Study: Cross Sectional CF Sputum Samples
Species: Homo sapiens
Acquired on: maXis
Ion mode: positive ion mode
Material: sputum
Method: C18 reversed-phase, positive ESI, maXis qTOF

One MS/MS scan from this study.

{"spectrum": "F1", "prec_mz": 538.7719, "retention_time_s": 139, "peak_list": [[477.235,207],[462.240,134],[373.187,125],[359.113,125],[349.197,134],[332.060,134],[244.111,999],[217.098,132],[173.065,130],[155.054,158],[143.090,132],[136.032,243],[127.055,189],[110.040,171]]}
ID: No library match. Formula: undetermined. By mass alone: 127.055 C10H7+.
